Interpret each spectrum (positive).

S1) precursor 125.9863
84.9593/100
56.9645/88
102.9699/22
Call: Likely calcium adduct ion: CaC3H4NO2+. Estimated probability 0.65. Elutes at 296 s.

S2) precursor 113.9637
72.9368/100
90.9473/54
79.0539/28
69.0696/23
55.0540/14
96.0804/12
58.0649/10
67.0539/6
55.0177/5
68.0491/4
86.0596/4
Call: Likely iron adduct ion: FeC2H4NO+. A better scan would help confirm this. Estimated probability 0.95. Elutes at 304 s.

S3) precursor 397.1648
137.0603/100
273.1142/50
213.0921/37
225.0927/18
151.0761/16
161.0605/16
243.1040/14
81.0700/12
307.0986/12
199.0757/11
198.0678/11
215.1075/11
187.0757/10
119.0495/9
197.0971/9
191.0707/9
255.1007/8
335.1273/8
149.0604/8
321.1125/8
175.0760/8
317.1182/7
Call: Low-mass fragments fit 81.0700 C6H9+. Formula: undetermined. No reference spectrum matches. Elutes at 303 s.

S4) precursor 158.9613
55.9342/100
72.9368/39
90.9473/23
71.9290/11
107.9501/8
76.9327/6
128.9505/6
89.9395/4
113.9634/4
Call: Reads as inorganic or metal-containing ion. Estimated probability 0.80. Elutes at 302 s.

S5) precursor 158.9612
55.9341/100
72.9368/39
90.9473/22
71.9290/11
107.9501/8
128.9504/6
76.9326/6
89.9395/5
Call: Reads as inorganic or metal-containing ion. Estimated probability 0.80. Elutes at 296 s.

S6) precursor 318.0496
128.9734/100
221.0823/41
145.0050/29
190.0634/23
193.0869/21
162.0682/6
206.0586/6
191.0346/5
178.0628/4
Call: Reads as metal adduct ion. Estimated probability 0.53. Elutes at 301 s.

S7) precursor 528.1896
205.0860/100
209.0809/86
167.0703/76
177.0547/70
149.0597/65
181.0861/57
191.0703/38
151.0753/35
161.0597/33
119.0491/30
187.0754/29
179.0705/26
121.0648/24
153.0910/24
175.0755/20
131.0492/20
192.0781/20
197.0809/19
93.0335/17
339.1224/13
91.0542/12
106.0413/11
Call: Ion formula probably C24H34NO10S+. Estimated probability 0.74. Elutes at 299 s.
Peak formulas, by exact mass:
91.0542 C7H7+
93.0335 C6H5O+
106.0413 C7H6O+•
119.0491 C8H7O+
121.0648 C8H9O+
131.0492 C9H7O+
149.0597 C9H9O2+
151.0753 C9H11O2+
153.0910 C9H13O2+
161.0597 C10H9O2+
167.0703 C9H11O3+
175.0755 C11H11O2+
177.0547 C10H9O3+
179.0705 C10H11O3+
181.0861 C10H13O3+
187.0754 C12H11O2+
191.0703 C11H11O3+
192.0781 C11H12O3+•
197.0809 C10H13O4+
205.0860 C12H13O3+
209.0809 C11H13O4+

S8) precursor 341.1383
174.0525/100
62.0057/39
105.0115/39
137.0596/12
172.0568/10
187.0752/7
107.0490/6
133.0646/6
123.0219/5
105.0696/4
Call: Ion formula probably C20H21O5+. Estimated probability 0.84. Elutes at 300 s.
Ranked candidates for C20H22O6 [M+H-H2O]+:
pinoresinol, COc1cc(C2OCC3C(c4ccc(O)c(OC)c4)OCC23)ccc1O (10%)
Dehydrodiconiferyl alcohol, COc1cc(C2Oc3c(OC)cc(C=CCO)cc3C2CO)ccc1O (6%)
none of these (84%)
Peak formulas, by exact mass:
105.0696 C8H9+
107.0490 C7H7O+
133.0646 C9H9O+
137.0596 C8H9O2+
187.0752 C12H11O2+

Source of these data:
Sample origin: Piper nigrum
Study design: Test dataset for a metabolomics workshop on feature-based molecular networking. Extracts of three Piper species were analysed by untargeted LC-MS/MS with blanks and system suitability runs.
Sample: method: Orbitrap ID-X, LC-MS/MS
Title: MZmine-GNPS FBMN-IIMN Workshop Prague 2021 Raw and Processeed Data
Keywords: Workshop, Test-Data, Non-targeted LC-MS/MS, Pepper
